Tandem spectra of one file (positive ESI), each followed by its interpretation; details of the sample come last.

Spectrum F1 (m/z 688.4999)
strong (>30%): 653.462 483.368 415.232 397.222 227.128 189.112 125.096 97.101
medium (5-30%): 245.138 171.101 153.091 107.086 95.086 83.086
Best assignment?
Best ion formula, uncertain: C37H70NO10+. Eluted at 702 s.
Peaks: 83.086 C6H11+; 95.086 C7H11+; 97.101 C7H13+; 107.086 C8H11+; 125.096 C8H13O+; 153.091 C9H13O2+; 171.101 C9H15O3+; 189.112 C9H17O4+; 227.128 C12H19O4+; 245.138 C12H21O5+; 415.232 C21H35O8+; 483.368 C28H51O6+; 653.462 C37H65O9+ loss of H2O + NH3

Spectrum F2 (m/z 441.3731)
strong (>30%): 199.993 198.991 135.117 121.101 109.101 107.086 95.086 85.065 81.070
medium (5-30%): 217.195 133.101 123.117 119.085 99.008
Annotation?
Ion formula C30H49O2+; adduct and structure open. (p = 1.00). Eluted at 703 s.
Peaks: 81.070 C6H9+; 85.065 C5H9O+; 95.086 C7H11+; 107.086 C8H11+; 109.101 C8H13+; 119.085 C9H11+; 121.101 C9H13+; 123.117 C9H15+; 133.101 C10H13+; 135.117 C10H15+; 217.195 C16H25+

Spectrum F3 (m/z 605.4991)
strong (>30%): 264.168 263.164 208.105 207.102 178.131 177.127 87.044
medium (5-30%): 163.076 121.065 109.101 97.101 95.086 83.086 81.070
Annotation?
Ion C34H69O8+, likely [M+H]+ of C34H68O8; structure open. A better scan would help confirm this. (p = 0.83). Eluted at 703 s.
Structure candidates for C34H68O8 [M+H]+, most likely first: CC(O)CCCCCCCCCCCCCCCCCCCCCCCC(O)CCOC1OC(CO)C(O)C(O)C1O 16%; something else 84%
Peaks: 81.070 C6H9+; 83.086 C6H11+; 87.044 C4H7O2+; 95.086 C7H11+; 97.101 C7H13+; 109.101 C8H13+; 121.065 C8H9O+; 163.076 C10H11O2+; 177.127 C12H17O+; 207.102 C12H15O3+; 263.164 C16H23O3+

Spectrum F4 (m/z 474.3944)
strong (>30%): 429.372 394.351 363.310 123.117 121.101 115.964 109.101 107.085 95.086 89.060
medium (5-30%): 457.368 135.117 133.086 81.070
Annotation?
Best ion formula, uncertain: C30H52NO3+. (p = 0.88). Eluted at 704 s.
Peaks: 81.070 C6H9+; 95.086 C7H11+; 107.085 C8H11+; 109.101 C8H13+; 121.101 C9H13+; 123.117 C9H15+; 135.117 C10H15+; 429.372 C29H49O2+ loss of CH3NO; 457.368 C30H49O3+ loss of NH3

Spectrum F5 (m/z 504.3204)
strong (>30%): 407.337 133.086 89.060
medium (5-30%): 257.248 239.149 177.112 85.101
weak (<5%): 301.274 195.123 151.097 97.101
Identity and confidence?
[M+NH4]+ of C22H46O9S; probably C12-alkyl-5-ethoxy-sulfate, CCCCCCCCCCCCOCCOCCOCCOCCOCCOS(=O)(=O)O or a near isomer. Class: Organic sulfuric acids and derivatives. (p = 0.74). Eluted at 705 s.
Structure candidates for C22H46O9S [M+NH4]+, most likely first: C12-alkyl-5-ethoxy-sulfate, CCCCCCCCCCCCOCCOCCOCCOCCOCCOS(=O)(=O)O 74%; something else 26%
Peaks: 85.101 C6H13+; 89.060 C4H9O2+; 133.086 C6H13O3+; 151.097 C6H15O4+; 177.112 C8H17O4+; 239.149 C10H23O6+; 257.248 C16H33O2+; 407.337 C22H47O6+ loss of H3NO3S

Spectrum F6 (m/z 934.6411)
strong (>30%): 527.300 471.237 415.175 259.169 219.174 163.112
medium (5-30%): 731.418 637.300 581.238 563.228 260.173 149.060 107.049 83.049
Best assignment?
[M+NH4]+ of C56H84O10, probably CC(C)(C)c1cc(CCC(=O)OCC(CO)(COC(=O)CCc2cc(C(C)(C)C)c(O)c(C(C)(C)C)c2)COC(=O)CCc2cc(C(C)(C)C)c(O)c(C(C)(C)C)c2)cc(C(C)(C)C)c1O. (p = 0.73). Eluted at 713 s.
Structure candidates for C56H84O10 [M+NH4]+, most likely first: CC(C)(C)c1cc(CCC(=O)OCC(CO)(COC(=O)CCc2cc(C(C)(C)C)c(O)c(C(C)(C)C)c2)COC(=O)CCc2cc(C(C)(C)C)c(O)c(C(C)(C)C)c2)cc(C(C)(C)C)c1O 73%; something else 27%
Peaks: 83.049 C5H7O+; 107.049 C7H7O+ hydroxybenzyl; 149.060 C9H9O2+; 163.112 C11H15O+; 219.174 C15H23O+ (piece *Cc1cc(C(C)(C)C)c(O)c(C(C)(C)C)c1); 259.169 C17H23O2+; 415.175 C23H27O7+; 471.237 C27H35O7+; 527.300 C31H43O7+; 581.238 C32H37O10+; 637.300 C36H45O10+

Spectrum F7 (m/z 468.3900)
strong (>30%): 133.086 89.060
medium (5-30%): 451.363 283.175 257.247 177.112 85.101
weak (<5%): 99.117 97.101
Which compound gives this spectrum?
Ion C24H54NO7+, likely [M+NH4]+ of C24H50O7; structure open. Class: Organooxygen compounds. (p = 0.82). Eluted at 713 s.
Structure candidates for C24H50O7 [M+NH4]+, most likely first: Hexaethylene glycol monododecyl ether, CCCCCCCCCCCCOCCOCCOCCOCCOCCOCCO 20%; CCCCCCCCCCC(C)OCCOCCOCCOCCOCCOCCO (in silico) 5%; something else 75%
Peaks: 85.101 C6H13+; 257.247 C16H33O2+; 283.175 C12H27O7+; 451.363 C24H51O7+ loss of NH3

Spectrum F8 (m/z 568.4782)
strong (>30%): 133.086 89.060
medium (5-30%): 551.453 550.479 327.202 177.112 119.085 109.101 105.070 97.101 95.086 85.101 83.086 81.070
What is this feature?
Tentatively CCCCCCCCCCCCCCCCOCCOCCOCCOCCOCCOCCOCCO or a related isomer (C30H62O8, [M+NH4]+). Class: Organooxygen compounds. (p = 0.52). Eluted at 713 s.
Structure candidates for C30H62O8 [M+NH4]+, most likely first: CCCCCCCCCCCCCCCCOCCOCCOCCOCCOCCOCCOCCO 43%; something else 57%
Peaks: 81.070 C6H9+; 83.086 C6H11+; 85.101 C6H13+; 95.086 C7H11+; 97.101 C7H13+; 105.070 C8H9+; 109.101 C8H13+; 119.085 C9H11+; 327.202 C14H31O8+; 551.453 C30H63O8+ loss of NH3

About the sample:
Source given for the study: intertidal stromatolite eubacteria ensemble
Instrument: Q Exactive
Sample metadata: site: S2; material: pool water (dissolved organic matter); setting: stromatolite barrage pool; method: C18 reverse phase, positive ESI, Q Exactive
Study: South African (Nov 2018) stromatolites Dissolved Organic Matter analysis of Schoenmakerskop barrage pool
